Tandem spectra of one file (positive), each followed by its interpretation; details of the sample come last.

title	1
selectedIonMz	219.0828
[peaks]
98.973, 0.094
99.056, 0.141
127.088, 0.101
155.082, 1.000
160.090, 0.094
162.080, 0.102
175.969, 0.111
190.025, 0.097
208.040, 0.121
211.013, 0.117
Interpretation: By mass alone: 127.088 C6H11N2O+, 99.056 C4H7N2O+. RT = 0.4 min

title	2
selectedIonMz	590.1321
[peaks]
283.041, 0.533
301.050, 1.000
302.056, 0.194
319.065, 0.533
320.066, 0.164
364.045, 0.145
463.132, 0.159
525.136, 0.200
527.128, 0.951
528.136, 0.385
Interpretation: Formula candidates: C27H28NO12S+, score 0.19. RT = 0.7 min

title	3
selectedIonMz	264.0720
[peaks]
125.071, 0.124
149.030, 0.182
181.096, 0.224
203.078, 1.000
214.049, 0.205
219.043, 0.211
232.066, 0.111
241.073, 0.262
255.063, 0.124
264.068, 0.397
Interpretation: Formula candidates: C9H14NO8+, score 0.11. RT = 0.7 min

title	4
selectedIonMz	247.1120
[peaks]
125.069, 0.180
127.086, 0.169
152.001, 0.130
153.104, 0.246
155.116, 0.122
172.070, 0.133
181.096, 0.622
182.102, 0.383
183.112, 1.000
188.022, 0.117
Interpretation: Unknown. RT = 0.8 min

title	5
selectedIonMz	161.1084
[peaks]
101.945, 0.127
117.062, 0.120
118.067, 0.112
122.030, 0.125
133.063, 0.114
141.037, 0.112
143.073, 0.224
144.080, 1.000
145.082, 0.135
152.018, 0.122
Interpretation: Ion formula C10H13N2+; adduct and structure open. Much of the strong signal is not assigned to this ion. RT = 1.6 min

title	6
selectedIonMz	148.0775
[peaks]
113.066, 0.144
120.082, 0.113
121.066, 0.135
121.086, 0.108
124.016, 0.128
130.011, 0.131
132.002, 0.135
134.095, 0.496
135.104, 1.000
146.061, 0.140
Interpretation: Neutral losses: HCN to 121.066, CO to 120.082. RT = 1.8 min

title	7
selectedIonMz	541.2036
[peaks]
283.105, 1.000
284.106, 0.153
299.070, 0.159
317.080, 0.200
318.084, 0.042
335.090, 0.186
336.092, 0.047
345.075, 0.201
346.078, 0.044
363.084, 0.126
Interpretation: Formula candidates: C24H33N2O12+, score 0.08. RT = 2.1 min

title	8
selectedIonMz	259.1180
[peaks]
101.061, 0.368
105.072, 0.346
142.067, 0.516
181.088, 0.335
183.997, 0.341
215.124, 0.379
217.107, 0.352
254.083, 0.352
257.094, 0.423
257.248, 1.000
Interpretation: Neutral losses: C2H2O to 217.107. By mass alone: 101.061 C5H9O2+. RT = 2.5 min

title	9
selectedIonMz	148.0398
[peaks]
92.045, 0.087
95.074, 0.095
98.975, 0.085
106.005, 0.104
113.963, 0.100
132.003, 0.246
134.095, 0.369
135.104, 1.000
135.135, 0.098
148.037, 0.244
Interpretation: Tentative composition C8H6NO2+. This spectrum alone may not be enough to confirm it. Much of the strong signal is not assigned to this ion. RT = 2.6 min

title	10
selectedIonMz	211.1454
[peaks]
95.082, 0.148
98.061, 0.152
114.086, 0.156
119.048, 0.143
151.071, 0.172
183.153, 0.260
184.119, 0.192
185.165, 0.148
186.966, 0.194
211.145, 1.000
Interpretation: Tentative composition C11H19N2O2+. RT = 2.8 min

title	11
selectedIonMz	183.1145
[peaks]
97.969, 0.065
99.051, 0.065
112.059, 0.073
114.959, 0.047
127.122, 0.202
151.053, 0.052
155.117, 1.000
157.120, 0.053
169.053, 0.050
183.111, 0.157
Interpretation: C9H15N2O2+; most likely C9H14N2O2 as [M+H]+. No structure assigned. This scan alone may not settle the call. Estimated probability 0.81. RT = 3.0 min

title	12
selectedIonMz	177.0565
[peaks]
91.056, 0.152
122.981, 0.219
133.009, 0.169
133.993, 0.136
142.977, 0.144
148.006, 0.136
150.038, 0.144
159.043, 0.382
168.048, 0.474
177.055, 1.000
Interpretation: Neutral losses: C3H2O3 to 91.056. RT = 3.1 min

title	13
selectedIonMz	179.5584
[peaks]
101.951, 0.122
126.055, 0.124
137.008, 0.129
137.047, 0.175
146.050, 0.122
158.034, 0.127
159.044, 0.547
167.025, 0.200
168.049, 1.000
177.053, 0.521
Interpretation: No annotation. RT = 3.1 min

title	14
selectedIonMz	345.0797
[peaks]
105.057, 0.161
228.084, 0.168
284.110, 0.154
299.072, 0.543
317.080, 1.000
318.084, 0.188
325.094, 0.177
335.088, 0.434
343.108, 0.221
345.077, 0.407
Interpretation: Neutral losses: CO to 317.080, CH2O2 to 299.072. RT = 3.1 min

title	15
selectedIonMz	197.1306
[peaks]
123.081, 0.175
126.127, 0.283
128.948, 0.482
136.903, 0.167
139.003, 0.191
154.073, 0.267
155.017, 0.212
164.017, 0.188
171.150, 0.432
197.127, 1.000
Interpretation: Tentative composition C10H17N2O2+. May be an in-source fragment. Much of the strong signal is not assigned to this ion. RT = 3.2 min

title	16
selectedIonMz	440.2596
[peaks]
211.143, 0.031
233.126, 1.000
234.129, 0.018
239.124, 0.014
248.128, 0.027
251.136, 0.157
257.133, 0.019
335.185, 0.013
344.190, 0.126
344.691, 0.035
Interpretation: Formula candidates: C22H38N3O4S+, score 0.08. RT = 3.4 min

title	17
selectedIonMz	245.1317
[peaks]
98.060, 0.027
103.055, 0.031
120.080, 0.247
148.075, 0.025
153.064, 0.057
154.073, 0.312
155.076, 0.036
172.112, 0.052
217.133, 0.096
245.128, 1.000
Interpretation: Likely cyclo(L-Phe-D-Pro), O=C1NC(Cc2ccccc2)C(=O)N2CCCC12 or a close isomer (C14H16N2O2, [M+H]+). Class: Carboxylic acids and derivatives. Estimated probability 0.83. RT = 3.6 min.
Chance of each structure for C14H16N2O2 [M+H]+: cyclo(L-Phe-D-Pro), O=C1NC(Cc2ccccc2)C(=O)N2CCCC12 (0.83) | none of these (0.17)

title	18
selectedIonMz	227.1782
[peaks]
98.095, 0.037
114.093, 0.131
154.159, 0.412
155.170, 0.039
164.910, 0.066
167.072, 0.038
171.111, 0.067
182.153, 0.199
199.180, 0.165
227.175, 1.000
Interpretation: C12H23N2O2+; most likely C12H22N2O2 as [M+H]+. No structure assigned. Class: Carboxylic acids and derivatives. This scan alone may not settle the call. Estimated probability 0.91. RT = 4.6 min.
Chance of each structure for C12H22N2O2 [M+H]+: Cyclo(L-leucyl-leucyl), CC(C)CC1NC(=O)C(CC(C)C)NC1=O (0.44) | Cyclo-(Leu-Ile), CCC(C)C1N=C(O)C(CC(C)C)N=C1O (0.05) | cyclo(L-isoleucyl-isoleucyl), CCC(C)C1NC(=O)C(C(C)CC)NC1=O (0.04) | none of these (0.47)

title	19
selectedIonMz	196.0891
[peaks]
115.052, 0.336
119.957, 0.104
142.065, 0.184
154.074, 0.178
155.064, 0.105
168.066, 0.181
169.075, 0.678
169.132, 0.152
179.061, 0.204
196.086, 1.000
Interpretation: Tentative composition C12H10N3+. This spectrum alone may not be enough to confirm it. RT = 5.1 min

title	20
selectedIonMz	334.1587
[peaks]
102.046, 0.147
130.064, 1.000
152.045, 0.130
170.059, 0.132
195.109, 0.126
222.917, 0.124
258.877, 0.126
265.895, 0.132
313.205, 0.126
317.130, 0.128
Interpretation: Formula candidates: C17H24N3O2S+, score 0.42. Neutral losses: NH3 to 317.130. RT = 5.2 min

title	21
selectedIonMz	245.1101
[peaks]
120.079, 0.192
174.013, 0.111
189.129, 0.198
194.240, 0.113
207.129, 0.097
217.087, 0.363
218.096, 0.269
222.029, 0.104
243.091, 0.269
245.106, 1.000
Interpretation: Neutral losses: HCN to 218.096. RT = 5.3 min

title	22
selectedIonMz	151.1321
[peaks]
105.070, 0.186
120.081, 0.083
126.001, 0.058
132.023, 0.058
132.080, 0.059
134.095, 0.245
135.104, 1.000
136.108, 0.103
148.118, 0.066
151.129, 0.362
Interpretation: Tentative composition C10H16N+. The selected precursor is its M+1 isotope peak. Estimated probability 0.66. RT = 5.3 min

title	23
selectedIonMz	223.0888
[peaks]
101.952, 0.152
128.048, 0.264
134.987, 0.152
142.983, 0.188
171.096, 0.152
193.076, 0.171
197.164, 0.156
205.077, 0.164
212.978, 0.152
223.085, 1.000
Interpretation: Neutral losses: H2O to 205.077, CH2O to 193.076. RT = 5.5 min

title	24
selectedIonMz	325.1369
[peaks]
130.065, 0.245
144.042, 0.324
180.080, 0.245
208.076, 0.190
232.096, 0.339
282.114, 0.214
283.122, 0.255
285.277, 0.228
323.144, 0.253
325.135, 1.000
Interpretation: Neutral losses: C2H2O to 283.122. RT = 7.5 min

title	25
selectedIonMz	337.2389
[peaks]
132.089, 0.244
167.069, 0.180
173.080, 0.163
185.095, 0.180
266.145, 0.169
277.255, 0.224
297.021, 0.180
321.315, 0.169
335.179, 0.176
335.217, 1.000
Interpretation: Formula candidates: C20H33O4+, score 0.10. RT = 7.9 min

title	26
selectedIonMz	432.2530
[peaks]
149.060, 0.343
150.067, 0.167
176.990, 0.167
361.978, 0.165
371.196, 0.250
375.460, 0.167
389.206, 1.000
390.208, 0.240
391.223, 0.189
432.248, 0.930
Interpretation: Ion formula C19H40NNaO6P+; adduct and structure open. This ion alone may not settle the call. RT = 8.4 min

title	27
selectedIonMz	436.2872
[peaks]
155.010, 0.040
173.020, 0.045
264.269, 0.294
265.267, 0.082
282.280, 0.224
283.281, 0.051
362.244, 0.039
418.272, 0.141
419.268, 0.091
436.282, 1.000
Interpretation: Neutral losses: H2O to 418.272. RT = 8.7 min

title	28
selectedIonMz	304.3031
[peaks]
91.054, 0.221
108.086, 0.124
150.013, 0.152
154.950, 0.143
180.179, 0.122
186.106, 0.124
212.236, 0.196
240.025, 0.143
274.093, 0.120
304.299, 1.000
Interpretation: Tentative composition C21H38N+. This scan alone may not settle the call. Much of the strong signal is not assigned to this ion. RT = 8.9 min

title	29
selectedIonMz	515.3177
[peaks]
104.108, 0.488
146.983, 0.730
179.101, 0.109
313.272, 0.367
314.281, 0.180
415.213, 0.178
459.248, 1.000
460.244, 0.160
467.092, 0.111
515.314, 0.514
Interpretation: Neutral losses: C4H8 to 459.248. By mass alone: 104.108 C5H14NO+. RT = 9.2 min

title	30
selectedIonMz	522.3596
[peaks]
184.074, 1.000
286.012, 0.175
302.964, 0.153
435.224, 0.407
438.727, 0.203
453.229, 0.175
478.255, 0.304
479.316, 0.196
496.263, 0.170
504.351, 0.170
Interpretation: Tentative composition C26H53NO7P+. Much of the strong signal is not assigned to this ion. RT = 9.3 min

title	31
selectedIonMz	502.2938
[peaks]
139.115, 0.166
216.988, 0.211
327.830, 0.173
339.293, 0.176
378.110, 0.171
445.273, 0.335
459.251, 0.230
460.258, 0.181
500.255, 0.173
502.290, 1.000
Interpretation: Tentative composition C23H46NNaO7P+. This ion alone may not settle the call. RT = 9.4 min

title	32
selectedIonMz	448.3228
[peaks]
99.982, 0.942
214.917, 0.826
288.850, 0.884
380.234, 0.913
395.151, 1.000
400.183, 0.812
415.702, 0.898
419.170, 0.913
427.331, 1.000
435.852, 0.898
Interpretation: Tentative composition C23H47NO5P+. This ion alone may not settle the call. Much of the strong signal is not assigned to this ion. RT = 9.5 min

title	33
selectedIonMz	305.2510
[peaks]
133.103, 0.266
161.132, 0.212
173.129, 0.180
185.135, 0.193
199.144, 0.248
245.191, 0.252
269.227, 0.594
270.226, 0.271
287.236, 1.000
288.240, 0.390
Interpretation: Ion formula C20H33O2+; adduct and structure open. Much of the strong signal is not assigned to this ion. RT = 10.1 min

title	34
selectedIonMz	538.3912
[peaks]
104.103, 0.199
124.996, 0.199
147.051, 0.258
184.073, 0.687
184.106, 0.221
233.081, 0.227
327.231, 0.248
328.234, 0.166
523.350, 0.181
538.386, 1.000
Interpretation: Tentative composition C27H57NO7P+. RT = 10.5 min

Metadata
Species: Fusobacterium periodonticum
Acquired on: maXis
Material: biofilm extract
Project: LCMS data from oral isolates during in vitro metabolism of sugar and lactate
Accession: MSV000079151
